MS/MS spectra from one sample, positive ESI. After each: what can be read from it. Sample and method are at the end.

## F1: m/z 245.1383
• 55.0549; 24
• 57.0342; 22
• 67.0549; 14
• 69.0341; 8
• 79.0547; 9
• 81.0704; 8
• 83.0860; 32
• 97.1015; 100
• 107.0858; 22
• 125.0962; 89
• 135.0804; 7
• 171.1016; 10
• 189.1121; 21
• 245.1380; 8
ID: Fragments with one fitting formula: 171.1016 C9H15O3+, 125.0962 C8H13O+, 107.0858 C8H11+, 97.1015 C7H13+, 83.0860 C6H11+, 81.0704 C6H9+, 79.0547 C6H7+, 67.0549 C5H7+. No confident formula. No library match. Observed at 2.3 min.

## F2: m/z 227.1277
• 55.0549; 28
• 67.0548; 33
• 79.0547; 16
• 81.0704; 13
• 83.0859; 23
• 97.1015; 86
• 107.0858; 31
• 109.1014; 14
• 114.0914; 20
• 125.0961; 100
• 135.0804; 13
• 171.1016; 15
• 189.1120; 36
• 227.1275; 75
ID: Fragments with one fitting formula: 171.1016 C9H15O3+, 125.0961 C8H13O+, 109.1014 C8H13+, 107.0858 C8H11+, 97.1015 C7H13+, 83.0859 C6H11+, 79.0547 C6H7+, 67.0548 C5H7+. No confident formula. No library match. Observed at 2.3 min.

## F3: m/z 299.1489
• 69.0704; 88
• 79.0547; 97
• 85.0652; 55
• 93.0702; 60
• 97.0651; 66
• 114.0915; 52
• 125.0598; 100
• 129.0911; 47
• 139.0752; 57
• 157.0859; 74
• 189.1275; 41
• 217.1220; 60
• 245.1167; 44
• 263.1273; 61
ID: Fragments with one fitting formula: 157.0859 C8H13O3+, 125.0598 C7H9O2+, 114.0915 C6H12NO+, 97.0651 C6H9O+, 93.0702 C7H9+, 85.0652 C5H9O+, 79.0547 C6H7+, 69.0704 C5H9+. No confident formula. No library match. Observed at 2.3 min.

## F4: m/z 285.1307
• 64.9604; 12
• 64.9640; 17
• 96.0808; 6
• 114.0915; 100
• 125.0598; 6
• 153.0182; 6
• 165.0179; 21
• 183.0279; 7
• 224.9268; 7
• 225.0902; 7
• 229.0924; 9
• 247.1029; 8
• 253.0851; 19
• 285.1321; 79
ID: Fragments with one fitting formula: 114.0915 C6H12NO+, 96.0808 C6H10N+. No confident formula. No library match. Observed at 2.3 min.

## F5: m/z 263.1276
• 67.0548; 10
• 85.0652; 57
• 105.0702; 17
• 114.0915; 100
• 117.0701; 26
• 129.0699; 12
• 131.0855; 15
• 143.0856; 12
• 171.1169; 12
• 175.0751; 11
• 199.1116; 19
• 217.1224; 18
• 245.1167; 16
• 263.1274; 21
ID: Fragments with one fitting formula: 171.1169 C13H15+, 143.0856 C11H11+, 131.0855 C10H11+, 129.0699 C10H9+, 117.0701 C9H9+, 114.0915 C6H12NO+, 105.0702 C8H9+, 85.0652 C5H9O+. No confident formula. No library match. Observed at 2.3 min.

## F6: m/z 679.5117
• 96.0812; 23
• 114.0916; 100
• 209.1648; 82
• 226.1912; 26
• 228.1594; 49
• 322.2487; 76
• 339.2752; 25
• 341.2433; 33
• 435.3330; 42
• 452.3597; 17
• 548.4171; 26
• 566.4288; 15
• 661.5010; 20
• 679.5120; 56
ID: Fragments with one fitting formula: 114.0916 C6H12NO+, 96.0812 C6H10N+. No confident formula. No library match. Observed at 2.3 min.

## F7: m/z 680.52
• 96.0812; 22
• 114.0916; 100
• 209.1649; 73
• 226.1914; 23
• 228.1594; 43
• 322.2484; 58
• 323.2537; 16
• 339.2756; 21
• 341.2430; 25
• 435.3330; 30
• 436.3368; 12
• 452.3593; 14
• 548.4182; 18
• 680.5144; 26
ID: Fragments with one fitting formula: 114.0916 C6H12NO+, 96.0812 C6H10N+. No confident formula. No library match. Observed at 2.3 min.

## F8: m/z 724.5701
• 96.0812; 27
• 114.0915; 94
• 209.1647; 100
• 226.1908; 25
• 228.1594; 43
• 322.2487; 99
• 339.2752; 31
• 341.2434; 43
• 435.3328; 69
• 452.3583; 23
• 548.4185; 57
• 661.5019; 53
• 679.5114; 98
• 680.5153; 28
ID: Fragments with one fitting formula: 114.0915 C6H12NO+, 96.0812 C6H10N+. No confident formula. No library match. Observed at 2.3 min.

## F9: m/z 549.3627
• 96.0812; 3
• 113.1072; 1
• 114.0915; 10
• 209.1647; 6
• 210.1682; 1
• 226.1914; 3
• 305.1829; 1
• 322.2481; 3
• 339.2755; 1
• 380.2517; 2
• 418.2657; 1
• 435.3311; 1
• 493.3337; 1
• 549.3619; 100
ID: Fragments with one fitting formula: 114.0915 C6H12NO+, 113.1072 C6H13N2+, 96.0812 C6H10N+. No confident formula. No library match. Observed at 2.3 min.

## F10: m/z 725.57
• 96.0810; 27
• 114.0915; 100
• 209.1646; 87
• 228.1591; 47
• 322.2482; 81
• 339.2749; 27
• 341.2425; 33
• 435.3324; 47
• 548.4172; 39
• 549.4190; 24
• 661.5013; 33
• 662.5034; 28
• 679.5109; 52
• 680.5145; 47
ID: Fragments with one fitting formula: 114.0915 C6H12NO+, 96.0810 C6H10N+. No confident formula. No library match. Observed at 2.3 min.

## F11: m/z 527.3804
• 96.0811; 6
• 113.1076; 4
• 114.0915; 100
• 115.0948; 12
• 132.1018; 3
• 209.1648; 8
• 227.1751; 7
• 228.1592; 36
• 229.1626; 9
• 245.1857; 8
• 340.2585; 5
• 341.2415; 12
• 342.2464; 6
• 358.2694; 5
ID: Fragments with one fitting formula: 114.0915 C6H12NO+, 96.0811 C6H10N+. No confident formula. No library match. Observed at 2.3 min.

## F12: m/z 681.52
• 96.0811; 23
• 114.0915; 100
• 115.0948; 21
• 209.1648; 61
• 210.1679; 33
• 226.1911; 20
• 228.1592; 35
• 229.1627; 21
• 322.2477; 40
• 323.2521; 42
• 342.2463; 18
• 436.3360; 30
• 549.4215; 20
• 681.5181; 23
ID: Fragments with one fitting formula: 114.0915 C6H12NO+, 96.0811 C6H10N+. No confident formula. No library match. Observed at 2.3 min.

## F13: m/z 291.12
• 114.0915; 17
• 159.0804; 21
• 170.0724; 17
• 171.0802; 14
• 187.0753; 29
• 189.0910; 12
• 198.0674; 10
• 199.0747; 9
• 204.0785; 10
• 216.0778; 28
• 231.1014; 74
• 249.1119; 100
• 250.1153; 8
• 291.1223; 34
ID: Reads as calcium adduct ion (CaC8H24N2O5Na+). Confidence 0.51. Observed at 2.3 min.

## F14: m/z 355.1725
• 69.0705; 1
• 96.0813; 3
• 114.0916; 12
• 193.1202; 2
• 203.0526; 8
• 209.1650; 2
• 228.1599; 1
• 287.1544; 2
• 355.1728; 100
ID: Fragments with one fitting formula: 114.0916 C6H12NO+, 96.0813 C6H10N+. No confident formula. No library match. Observed at 2.3 min.

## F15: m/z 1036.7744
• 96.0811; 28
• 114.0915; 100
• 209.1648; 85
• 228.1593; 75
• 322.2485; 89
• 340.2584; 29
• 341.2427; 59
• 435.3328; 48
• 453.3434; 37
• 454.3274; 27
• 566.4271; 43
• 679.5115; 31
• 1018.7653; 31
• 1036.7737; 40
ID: Fragments with one fitting formula: 114.0915 C6H12NO+, 96.0811 C6H10N+. No confident formula. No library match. Observed at 2.3 min.

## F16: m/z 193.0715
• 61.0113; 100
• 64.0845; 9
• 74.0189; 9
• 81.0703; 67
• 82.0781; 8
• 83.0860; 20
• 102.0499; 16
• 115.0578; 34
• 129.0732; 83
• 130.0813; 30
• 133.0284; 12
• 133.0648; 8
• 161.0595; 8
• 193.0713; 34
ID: No confident formula. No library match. Observed at 2.4 min.

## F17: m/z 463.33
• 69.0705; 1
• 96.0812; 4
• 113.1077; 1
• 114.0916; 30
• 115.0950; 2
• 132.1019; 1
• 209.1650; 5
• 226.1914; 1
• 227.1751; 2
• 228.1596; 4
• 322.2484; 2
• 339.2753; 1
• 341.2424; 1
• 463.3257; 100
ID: Fragments with one fitting formula: 114.0916 C6H12NO+, 96.0812 C6H10N+. No confident formula. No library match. Observed at 2.4 min.

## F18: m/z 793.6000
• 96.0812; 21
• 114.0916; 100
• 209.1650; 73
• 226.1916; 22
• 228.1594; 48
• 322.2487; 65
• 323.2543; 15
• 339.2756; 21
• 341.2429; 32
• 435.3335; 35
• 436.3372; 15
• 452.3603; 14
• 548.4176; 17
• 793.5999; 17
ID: Fragments with one fitting formula: 114.0916 C6H12NO+, 96.0812 C6H10N+. No confident formula. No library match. Observed at 2.4 min.

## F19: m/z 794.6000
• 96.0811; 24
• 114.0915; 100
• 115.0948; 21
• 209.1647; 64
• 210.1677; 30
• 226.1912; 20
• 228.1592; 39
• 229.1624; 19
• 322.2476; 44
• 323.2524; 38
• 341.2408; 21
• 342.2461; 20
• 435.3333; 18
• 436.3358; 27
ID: Fragments with one fitting formula: 114.0915 C6H12NO+, 96.0811 C6H10N+. No confident formula. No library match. Observed at 2.4 min.

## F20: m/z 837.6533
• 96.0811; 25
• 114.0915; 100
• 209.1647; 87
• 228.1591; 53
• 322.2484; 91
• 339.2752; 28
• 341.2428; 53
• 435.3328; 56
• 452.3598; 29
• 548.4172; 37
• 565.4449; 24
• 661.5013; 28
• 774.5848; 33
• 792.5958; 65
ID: Fragments with one fitting formula: 114.0915 C6H12NO+, 96.0811 C6H10N+. No confident formula. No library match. Observed at 2.4 min.

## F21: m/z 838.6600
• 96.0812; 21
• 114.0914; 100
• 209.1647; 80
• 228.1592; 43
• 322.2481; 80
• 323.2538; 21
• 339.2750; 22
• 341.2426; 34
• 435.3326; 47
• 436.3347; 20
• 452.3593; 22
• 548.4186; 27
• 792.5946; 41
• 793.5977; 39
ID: Fragments with one fitting formula: 114.0914 C6H12NO+, 96.0812 C6H10N+. No confident formula. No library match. Observed at 2.4 min.

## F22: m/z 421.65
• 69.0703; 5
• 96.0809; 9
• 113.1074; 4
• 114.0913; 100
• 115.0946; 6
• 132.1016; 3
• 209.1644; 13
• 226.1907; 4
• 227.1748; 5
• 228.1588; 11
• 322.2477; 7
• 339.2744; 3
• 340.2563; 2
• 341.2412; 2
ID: Fragments with one fitting formula: 114.0913 C6H12NO+, 96.0809 C6H10N+, 69.0703 C5H9+. No confident formula. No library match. Observed at 2.4 min.

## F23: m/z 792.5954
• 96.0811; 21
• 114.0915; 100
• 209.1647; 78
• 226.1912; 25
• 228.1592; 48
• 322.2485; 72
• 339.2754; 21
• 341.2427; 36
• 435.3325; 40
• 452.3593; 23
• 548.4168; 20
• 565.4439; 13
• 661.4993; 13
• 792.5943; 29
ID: Fragments with one fitting formula: 114.0915 C6H12NO+, 96.0811 C6H10N+. No confident formula. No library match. Observed at 2.5 min.

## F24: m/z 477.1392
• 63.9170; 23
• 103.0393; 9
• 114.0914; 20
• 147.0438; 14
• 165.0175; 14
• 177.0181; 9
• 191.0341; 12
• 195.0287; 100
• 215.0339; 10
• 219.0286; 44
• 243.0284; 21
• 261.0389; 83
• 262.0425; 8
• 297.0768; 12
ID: Fragments with one fitting formula: 114.0914 C6H12NO+, 103.0393 C4H7O3+. No confident formula. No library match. Observed at 2.5 min.

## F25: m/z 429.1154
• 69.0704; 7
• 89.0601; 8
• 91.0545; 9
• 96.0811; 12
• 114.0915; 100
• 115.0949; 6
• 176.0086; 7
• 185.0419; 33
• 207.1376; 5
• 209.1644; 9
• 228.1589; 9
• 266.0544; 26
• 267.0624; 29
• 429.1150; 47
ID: Fragments with one fitting formula: 114.0915 C6H12NO+, 96.0811 C6H10N+, 91.0545 C7H7+, 89.0601 C4H9O2+, 69.0704 C5H9+. No confident formula. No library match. Observed at 2.5 min.

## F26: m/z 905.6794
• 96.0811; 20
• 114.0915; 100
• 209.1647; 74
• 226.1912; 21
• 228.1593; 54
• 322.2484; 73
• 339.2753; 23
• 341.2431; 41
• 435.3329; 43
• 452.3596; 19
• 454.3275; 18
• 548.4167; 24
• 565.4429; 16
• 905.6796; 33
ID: Fragments with one fitting formula: 114.0915 C6H12NO+, 96.0811 C6H10N+. No confident formula. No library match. Observed at 2.5 min.

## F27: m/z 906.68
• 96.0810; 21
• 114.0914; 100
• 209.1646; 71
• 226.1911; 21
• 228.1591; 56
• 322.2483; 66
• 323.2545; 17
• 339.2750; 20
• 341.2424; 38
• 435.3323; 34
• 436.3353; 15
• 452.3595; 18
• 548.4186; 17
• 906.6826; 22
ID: Fragments with one fitting formula: 114.0914 C6H12NO+, 96.0810 C6H10N+. No confident formula. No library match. Observed at 2.5 min.

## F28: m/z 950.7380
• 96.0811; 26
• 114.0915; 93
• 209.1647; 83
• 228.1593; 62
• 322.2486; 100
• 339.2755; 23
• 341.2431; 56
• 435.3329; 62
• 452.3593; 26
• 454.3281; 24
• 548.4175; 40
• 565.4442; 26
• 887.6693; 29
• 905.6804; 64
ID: Fragments with one fitting formula: 114.0915 C6H12NO+, 96.0811 C6H10N+. No confident formula. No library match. Observed at 2.5 min.

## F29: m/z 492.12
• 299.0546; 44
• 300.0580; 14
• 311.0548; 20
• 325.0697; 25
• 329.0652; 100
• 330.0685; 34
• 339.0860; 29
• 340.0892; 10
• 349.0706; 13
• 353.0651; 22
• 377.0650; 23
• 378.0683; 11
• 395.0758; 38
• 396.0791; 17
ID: C23H23O12+; most likely C23H22O12 as [M+H]+. No structure assigned. What was isolated is the M+1 isotope of that ion. Confidence 0.71. Observed at 2.5 min.

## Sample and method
Organism: Euphorbiaceae
Instrument: Q-Exactive Plus
Preparation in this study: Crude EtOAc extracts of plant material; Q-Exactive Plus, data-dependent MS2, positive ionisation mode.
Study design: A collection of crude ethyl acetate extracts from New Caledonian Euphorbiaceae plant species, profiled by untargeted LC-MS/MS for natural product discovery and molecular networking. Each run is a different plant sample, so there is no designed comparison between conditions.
Method: Q-Exactive Plus, ddMS2, positive mode
Setting: New Caledonia
Extract: ethyl acetate
Material: plant crude extract
Project: New Caledonian Euphorbiaceae part1
MassIVE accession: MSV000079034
